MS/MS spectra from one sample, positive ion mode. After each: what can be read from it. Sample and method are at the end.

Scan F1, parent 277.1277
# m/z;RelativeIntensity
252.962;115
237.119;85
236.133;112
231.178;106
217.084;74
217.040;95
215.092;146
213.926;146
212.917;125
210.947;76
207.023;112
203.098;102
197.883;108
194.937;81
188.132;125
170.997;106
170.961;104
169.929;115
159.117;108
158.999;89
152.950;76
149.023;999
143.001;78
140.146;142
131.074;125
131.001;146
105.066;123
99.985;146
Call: Ion formula probably C12H21O7+. Some main peaks are unassigned, so the spectrum may be mixed. Retention time: 372 s.

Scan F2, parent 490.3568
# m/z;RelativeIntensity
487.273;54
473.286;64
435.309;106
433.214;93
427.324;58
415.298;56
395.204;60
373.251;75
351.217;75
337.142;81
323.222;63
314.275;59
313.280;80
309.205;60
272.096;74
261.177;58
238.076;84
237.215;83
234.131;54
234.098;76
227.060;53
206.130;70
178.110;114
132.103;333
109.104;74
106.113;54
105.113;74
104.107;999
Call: Ion formula probably C29H48NO5+. This scan alone may not settle the call. Retention time: 374 s.
Peak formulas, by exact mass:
435.309 C26H43O5+ (C3H5N lost)
427.324 C28H43O3+ (CH5NO2 lost)
373.251 C27H33O+
351.217 C20H31O5+
323.222 C19H31O4+
309.205 C18H29O4+
234.131 C10H20NO5+
132.103 C6H14NO2+
104.107 C5H14NO+

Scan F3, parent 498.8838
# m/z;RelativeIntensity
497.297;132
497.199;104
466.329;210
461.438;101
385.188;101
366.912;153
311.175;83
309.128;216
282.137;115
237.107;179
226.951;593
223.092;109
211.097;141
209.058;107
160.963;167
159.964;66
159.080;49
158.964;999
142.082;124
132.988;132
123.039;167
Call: Reads as inorganic or metal-containing ion. This scan alone may not settle the call. Retention time: 545 s.

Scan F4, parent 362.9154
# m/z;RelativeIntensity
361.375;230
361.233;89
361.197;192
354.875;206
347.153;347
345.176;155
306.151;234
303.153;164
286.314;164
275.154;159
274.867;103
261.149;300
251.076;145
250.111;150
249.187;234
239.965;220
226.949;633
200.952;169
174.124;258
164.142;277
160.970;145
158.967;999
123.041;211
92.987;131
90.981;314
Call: Reads as inorganic or metal-containing ion. This scan alone may not settle the call. Retention time: 557 s.

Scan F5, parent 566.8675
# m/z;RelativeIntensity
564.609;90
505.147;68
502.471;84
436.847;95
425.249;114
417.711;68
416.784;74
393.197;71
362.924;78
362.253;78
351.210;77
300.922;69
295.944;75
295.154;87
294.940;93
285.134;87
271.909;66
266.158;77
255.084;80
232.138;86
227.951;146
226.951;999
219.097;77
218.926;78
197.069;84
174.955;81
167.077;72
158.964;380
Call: Reads as inorganic or metal-containing ion. This scan alone may not settle the call. Retention time: 569 s.

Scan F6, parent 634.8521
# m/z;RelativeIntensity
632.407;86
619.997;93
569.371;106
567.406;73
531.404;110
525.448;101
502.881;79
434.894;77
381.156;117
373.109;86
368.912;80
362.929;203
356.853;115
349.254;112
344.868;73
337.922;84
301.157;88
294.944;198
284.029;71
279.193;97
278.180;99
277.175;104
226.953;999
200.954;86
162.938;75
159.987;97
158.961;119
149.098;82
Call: Reads as inorganic or metal-containing ion. This scan alone may not settle the call. Retention time: 571 s.

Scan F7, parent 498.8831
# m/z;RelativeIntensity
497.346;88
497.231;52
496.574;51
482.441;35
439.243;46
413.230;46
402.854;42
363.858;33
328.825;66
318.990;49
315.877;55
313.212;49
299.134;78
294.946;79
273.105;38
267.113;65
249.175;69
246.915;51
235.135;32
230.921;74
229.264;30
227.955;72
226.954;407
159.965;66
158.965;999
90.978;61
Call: Reads as inorganic or metal-containing ion. Retention time: 578 s.

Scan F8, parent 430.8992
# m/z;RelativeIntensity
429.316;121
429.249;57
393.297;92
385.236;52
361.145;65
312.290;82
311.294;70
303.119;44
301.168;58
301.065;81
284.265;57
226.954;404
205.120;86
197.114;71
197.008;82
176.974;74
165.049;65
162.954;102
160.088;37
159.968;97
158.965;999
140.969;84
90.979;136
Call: Reads as inorganic or metal-containing ion. Retention time: 590 s.

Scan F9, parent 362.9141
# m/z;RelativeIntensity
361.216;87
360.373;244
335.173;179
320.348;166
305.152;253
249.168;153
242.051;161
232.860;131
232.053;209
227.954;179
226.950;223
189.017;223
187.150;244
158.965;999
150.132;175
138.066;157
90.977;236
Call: Reads as inorganic or metal-containing ion. This scan alone may not settle the call. Retention time: 592 s.

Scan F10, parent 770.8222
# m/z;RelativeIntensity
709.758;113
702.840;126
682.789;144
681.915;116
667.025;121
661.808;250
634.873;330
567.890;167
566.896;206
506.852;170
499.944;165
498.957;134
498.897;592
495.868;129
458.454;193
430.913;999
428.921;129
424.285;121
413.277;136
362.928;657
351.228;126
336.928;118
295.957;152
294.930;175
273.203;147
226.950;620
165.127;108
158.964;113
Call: Reads as salt cluster ion (C8H13O23S2Na10+). This scan alone may not settle the call. Retention time: 592 s.

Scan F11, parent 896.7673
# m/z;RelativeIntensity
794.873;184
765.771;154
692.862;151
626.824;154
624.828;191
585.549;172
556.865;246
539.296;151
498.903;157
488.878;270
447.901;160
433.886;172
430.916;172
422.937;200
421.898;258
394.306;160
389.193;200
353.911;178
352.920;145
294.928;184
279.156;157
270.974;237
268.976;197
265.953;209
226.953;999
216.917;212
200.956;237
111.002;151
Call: Ion formula probably C57H102NO6+. Some main peaks are unassigned, so the spectrum may be mixed. Retention time: 592 s.

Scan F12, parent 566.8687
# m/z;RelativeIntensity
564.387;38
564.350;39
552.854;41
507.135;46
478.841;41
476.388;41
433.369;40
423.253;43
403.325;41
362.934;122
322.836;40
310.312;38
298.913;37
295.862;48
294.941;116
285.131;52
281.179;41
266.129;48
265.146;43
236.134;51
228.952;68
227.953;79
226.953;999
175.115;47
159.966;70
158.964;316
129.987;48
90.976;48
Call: Reads as inorganic or metal-containing ion. This scan alone may not settle the call. Retention time: 601 s.

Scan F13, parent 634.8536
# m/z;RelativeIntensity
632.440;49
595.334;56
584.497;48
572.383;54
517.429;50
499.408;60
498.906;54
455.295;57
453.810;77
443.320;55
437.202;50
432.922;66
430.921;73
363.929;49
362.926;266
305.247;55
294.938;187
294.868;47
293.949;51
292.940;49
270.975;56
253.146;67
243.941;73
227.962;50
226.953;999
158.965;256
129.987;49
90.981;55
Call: Reads as inorganic or metal-containing ion. This scan alone may not settle the call. Retention time: 606 s.

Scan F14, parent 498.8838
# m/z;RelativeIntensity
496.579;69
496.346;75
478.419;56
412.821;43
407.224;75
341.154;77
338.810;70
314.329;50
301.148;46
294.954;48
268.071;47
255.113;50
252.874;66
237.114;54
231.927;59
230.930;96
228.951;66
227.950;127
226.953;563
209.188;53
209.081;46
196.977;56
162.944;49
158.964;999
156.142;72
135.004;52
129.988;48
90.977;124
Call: Reads as inorganic or metal-containing ion. This scan alone may not settle the call. Retention time: 613 s.

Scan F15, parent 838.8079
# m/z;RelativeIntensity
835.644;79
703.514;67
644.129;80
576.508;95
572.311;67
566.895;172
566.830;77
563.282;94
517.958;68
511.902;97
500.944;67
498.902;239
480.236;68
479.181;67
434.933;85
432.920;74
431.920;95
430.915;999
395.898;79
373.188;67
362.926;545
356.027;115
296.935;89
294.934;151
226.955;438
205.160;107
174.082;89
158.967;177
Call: Reads as salt cluster ion (C9H11N2O25Na11K+). This scan alone may not settle the call. Retention time: 619 s.

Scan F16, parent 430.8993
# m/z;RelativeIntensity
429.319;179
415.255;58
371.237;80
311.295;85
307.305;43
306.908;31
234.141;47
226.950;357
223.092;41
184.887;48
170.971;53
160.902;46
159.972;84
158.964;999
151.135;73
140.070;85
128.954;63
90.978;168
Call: Reads as inorganic or metal-containing ion. Retention time: 620 s.

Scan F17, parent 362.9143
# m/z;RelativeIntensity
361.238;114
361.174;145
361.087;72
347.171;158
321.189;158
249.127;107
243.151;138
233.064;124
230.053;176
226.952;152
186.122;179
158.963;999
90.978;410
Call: Reads as inorganic or metal-containing ion. This scan alone may not settle the call. Retention time: 624 s.

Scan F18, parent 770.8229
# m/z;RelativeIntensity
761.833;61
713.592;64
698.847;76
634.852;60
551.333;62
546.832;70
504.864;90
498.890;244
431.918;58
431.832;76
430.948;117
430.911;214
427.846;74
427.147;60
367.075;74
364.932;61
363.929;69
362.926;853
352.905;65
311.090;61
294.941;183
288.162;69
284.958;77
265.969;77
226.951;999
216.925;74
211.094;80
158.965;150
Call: Reads as salt cluster ion (C8H13O23S2Na10+). This scan alone may not settle the call. Retention time: 624 s.

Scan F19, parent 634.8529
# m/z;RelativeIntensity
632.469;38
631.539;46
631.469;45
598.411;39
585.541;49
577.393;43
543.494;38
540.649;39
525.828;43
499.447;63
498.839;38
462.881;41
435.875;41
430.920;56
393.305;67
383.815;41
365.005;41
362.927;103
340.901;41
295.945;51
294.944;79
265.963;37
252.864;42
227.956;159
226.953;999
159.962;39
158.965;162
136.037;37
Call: Reads as inorganic or metal-containing ion. This scan alone may not settle the call. Retention time: 638 s.

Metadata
Sample origin: Acropora yongei
Acquired on: maXis
Study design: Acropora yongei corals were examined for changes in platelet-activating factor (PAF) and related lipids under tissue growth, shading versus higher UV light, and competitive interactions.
Material: coral tissue extract
Extract: 70% methanol
Method: C18 UPLC, positive ESI, maXis Q-TOF
Project: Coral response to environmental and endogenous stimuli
